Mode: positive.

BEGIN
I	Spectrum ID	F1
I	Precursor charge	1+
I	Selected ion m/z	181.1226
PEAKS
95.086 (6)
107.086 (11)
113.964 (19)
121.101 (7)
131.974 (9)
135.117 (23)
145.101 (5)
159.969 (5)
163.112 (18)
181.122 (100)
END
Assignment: [M+H]+ of C11H16O2, probably Dihydroactinidiolide, CC1(C)CCCC2(C)OC(=O)C=C12. Likely class: Benzofurans. Confidence 0.80. Retention time: 230 s.
Assigned peaks: m/z 95.086 C7H11+ (loss of C4H6O2); m/z 107.086 C8H11+ (loss of C3H6O2); m/z 135.117 C10H15+ (loss of CH2O2); m/z 145.101 C11H13+ (loss of 2 H2O); m/z 163.112 C11H15O+ (loss of H2O); m/z 181.122 C11H17O2+ (precursor)
Ranked candidates for C11H16O2 [M+H]+: 0.80 Dihydroactinidiolide, CC1(C)CCCC2(C)OC(=O)C=C12; 0.20 something else

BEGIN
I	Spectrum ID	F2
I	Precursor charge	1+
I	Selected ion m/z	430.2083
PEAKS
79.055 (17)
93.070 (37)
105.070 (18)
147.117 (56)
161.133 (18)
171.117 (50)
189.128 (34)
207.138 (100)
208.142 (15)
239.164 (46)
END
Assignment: Ion C20H32NO9+, likely [M+NH4]+ of C20H28O9; structure open. Confidence 0.83. Retention time: 229 s.
Assigned peaks: m/z 79.055 C6H7+; m/z 93.070 C7H9+; m/z 105.070 C8H9+; m/z 147.117 C11H15+; m/z 161.133 C12H17+; m/z 171.117 C13H15+; m/z 189.128 C13H17O+; m/z 207.138 C13H19O2+; m/z 239.164 C14H23O3+ (loss of C6H9NO6)

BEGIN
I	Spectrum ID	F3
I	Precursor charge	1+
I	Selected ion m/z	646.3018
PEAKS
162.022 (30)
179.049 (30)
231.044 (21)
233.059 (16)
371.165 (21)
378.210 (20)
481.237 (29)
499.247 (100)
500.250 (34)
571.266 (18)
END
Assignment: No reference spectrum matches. No formula scored well. Retention time: 224 s.

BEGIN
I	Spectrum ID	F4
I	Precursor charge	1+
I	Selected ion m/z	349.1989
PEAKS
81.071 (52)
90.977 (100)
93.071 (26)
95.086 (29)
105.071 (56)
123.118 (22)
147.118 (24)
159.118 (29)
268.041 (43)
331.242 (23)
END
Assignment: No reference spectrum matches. No formula scored well. Low-mass fragments fit 95.086 C7H11+, 93.071 C7H9+, 81.071 C6H9+. Retention time: 223 s.

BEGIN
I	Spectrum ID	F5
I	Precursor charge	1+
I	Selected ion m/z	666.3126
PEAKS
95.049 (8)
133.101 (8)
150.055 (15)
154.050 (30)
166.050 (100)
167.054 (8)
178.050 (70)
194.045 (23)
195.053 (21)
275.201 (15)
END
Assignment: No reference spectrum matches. No formula scored well. Low-mass fragments fit 154.050 C7H8NO3+, 133.101 C10H13+. Retention time: 229 s.

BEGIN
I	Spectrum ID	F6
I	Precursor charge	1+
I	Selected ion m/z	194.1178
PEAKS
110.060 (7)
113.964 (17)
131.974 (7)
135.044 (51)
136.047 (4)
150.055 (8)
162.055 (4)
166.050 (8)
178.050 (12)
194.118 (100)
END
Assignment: Ion C11H16NO2+, likely [M+H]+ of C11H15NO2; structure open. Confidence 0.73. Retention time: 221 s.
Assigned peaks: m/z 110.060 C6H8NO+ (loss of C5H8O); m/z 135.044 C8H7O2+ (loss of C3H9N); m/z 150.055 C8H8NO2+ (loss of C3H8); m/z 194.118 C11H16NO2+ (precursor)

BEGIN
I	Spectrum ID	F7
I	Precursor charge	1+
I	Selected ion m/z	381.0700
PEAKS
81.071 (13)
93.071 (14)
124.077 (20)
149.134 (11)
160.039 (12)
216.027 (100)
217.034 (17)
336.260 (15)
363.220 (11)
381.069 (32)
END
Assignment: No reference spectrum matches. No formula scored well. Low-mass fragments fit 93.071 C7H9+, 81.071 C6H9+. Retention time: 226 s.

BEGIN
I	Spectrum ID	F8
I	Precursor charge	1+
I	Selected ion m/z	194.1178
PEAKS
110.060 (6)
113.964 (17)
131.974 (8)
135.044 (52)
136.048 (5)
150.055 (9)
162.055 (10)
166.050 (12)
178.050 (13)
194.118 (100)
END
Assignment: Ion C11H16NO2+, likely [M+H]+ of C11H15NO2; structure open. Confidence 0.72. Retention time: 227 s.
Assigned peaks: m/z 110.060 C6H8NO+ (loss of C5H8O); m/z 135.044 C8H7O2+ (loss of C3H9N); m/z 150.055 C8H8NO2+ (loss of C3H8); m/z 194.118 C11H16NO2+ (precursor)

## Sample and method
Organism: Zea mays
Mass spectrometer: Q-Exactive
Preparation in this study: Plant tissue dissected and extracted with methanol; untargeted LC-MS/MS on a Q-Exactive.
Sample metadata: extract: methanol; treatment: untreated control; material: corn plant tissue
Project: Corn-Bacillus Interaction V
Accession: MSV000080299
